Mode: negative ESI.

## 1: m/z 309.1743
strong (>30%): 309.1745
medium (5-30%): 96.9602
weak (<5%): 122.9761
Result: [M-H]- of C14H30O5S; probably C12-ae1s (tentative), CCCCCCCCCCCCOCCOS(=O)(=O)O or a near isomer. Likely class: Organic sulfuric acids and derivatives.
Peaks: 96.9602 HO4S- | 122.9761 C2H3O4S- | 309.1745 C14H29O5S- (precursor)
Structure candidates for C14H30O5S [M-H]-, most likely first: C12-ae1s (tentative), CCCCCCCCCCCCOCCOS(=O)(=O)O, p=81% | not listed, p=19%

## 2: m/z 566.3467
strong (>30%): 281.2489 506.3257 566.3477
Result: Ion C27H53NO9P-, likely [M+HCOO]- of C26H52NO7P; structure open.
Peaks: 281.2489 C18H33O2- | 506.3257 C25H49NO7P- loss of C2H4O2 | 566.3477 C27H53NO9P- (precursor)

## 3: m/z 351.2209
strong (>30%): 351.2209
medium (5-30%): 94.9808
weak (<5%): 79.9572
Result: Ion C17H35O5S-, likely [M-H]- of C17H36O5S; structure open.
Peaks: 94.9808 CH3O3S- | 351.2209 C17H35O5S- (precursor)
Structure candidates for C17H36O5S [M-H]-, most likely first: CCCCCCCCCCCCCCOCC(O)CS(=O)(=O)O (in silico), p=8% | CCCCCCCCCCCCCCC(O)C(O)CS(=O)(=O)O (in silico), p=7% | not listed, p=85%

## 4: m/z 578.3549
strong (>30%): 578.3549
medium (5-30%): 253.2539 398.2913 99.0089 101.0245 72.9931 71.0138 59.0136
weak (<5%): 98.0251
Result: Ion C28H52NO11-, likely [M-H]- of C28H53NO11; structure open.
Peaks: 59.0136 C2H3O2- | 71.0138 C3H3O2- | 72.9931 C2HO3- | 98.0251 C4H4NO2- | 99.0089 C4H3O3- | 101.0245 C4H5O3- | 253.2539 C17H33O- | 398.2913 C22H40NO5- | 578.3549 C28H52NO11- (precursor)

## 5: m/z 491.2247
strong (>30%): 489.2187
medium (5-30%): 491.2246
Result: Ion formula probably C32H29N2O3-. The selected precursor is its M+2 isotope peak.

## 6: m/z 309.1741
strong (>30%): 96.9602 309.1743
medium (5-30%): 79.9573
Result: [M-H]- of C14H30O5S; probably C12-ae1s (tentative), CCCCCCCCCCCCOCCOS(=O)(=O)O or a near isomer. Likely class: Organic sulfuric acids and derivatives.
Peaks: 96.9602 HO4S- | 309.1743 C14H29O5S- (precursor)
Structure candidates for C14H30O5S [M-H]-, most likely first: C12-ae1s (tentative), CCCCCCCCCCCCOCCOS(=O)(=O)O, p=81% | not listed, p=19%

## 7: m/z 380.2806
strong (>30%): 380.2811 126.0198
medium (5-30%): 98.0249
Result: Ion formula C22H38NO4-; adduct and structure open.
Peaks: 98.0249 C4H4NO2- | 126.0198 C5H4NO3- | 380.2811 C22H38NO4- (precursor)

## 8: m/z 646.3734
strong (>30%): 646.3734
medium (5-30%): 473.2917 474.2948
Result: Ion formula probably C32H57NO10P-.
Peaks: 473.2917 C24H44NO6P-• | 646.3734 C32H57NO10P- (precursor)

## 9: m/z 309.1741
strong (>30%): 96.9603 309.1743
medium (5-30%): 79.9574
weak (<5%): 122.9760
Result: [M-H]- of C14H30O5S; probably C12-ae1s (tentative), CCCCCCCCCCCCOCCOS(=O)(=O)O or a near isomer. Likely class: Organic sulfuric acids and derivatives.
Peaks: 96.9603 HO4S- | 122.9760 C2H3O4S- | 309.1743 C14H29O5S- (precursor)
Structure candidates for C14H30O5S [M-H]-, most likely first: C12-ae1s (tentative), CCCCCCCCCCCCOCCOS(=O)(=O)O, p=81% | not listed, p=19%

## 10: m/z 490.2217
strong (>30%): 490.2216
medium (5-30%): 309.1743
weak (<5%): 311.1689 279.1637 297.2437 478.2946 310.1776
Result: Ion C32H29N2O3-, likely [M-H]- of C32H30N2O3; structure open. Likely class: Prenol lipids. The selected precursor is its M+1 isotope peak.

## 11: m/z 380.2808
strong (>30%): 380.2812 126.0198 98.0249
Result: Ion formula C22H38NO4-; adduct and structure open.
Peaks: 98.0249 C4H4NO2- | 126.0198 C5H4NO3- | 380.2812 C22H38NO4- (precursor)

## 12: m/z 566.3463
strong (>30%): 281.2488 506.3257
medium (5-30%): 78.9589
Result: Ion C27H53NO9P-, likely [M+HCOO]- of C26H52NO7P; structure open.
Peaks: 78.9589 O3P- | 281.2488 C18H33O2- | 506.3257 C25H49NO7P- loss of C2H4O2

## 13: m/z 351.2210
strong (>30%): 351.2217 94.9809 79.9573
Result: Ion C17H35O5S-, likely [M-H]- of C17H36O5S; structure open.
Peaks: 94.9809 CH3O3S- | 351.2217 C17H35O5S- (precursor)
Structure candidates for C17H36O5S [M-H]-, most likely first: CCCCCCCCCCCCCCOCC(O)CS(=O)(=O)O (in silico), p=8% | CCCCCCCCCCCCCCC(O)C(O)CS(=O)(=O)O (in silico), p=7% | not listed, p=85%

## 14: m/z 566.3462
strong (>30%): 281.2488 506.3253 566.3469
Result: Ion C27H53NO9P-, likely [M+HCOO]- of C26H52NO7P; structure open.
Peaks: 281.2488 C18H33O2- | 506.3253 C25H49NO7P- loss of C2H4O2 | 566.3469 C27H53NO9P- (precursor)

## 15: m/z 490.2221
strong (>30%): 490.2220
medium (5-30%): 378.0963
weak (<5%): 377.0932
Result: Ion formula C32H29N2O3-; adduct and structure open. The selected precursor is its M+1 isotope peak.

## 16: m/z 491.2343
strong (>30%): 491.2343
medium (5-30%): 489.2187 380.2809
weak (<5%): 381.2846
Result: Ion formula C32H31N2O3-; adduct and structure open. A better scan would help confirm this.
